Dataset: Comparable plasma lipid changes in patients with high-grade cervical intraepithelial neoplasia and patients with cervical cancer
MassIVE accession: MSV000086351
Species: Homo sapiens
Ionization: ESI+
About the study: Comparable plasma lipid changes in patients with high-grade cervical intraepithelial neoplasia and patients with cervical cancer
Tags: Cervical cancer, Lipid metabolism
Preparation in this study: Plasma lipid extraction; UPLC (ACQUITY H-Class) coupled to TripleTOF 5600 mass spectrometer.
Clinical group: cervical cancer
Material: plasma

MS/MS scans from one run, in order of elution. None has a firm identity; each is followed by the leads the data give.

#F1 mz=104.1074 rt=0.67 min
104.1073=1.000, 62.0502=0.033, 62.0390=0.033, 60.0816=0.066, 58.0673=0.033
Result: Ion formula probably C5H14NO+.

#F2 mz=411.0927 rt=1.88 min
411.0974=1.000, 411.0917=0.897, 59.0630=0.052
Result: Ion formula probably C18H24BrN2O4+. This scan alone may not settle the call.

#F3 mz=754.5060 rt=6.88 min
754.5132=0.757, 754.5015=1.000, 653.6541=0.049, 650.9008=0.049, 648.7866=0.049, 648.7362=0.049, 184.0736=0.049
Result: A weak lead: PS O-35:5, C41H72NO9P, [M+H]+.

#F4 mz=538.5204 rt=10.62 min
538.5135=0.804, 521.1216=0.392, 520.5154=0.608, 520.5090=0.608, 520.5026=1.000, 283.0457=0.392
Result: Ion formula probably C34H68NO3+.

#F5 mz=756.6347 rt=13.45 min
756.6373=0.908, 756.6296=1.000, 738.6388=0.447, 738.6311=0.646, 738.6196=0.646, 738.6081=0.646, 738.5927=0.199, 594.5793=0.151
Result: Ion formula probably C44H86NO8+. This scan alone may not settle the call.

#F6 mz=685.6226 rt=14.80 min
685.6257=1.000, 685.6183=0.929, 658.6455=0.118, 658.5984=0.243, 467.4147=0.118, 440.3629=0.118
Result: Ion formula probably C41H82NO6+. The selected precursor is its M+1 isotope peak.
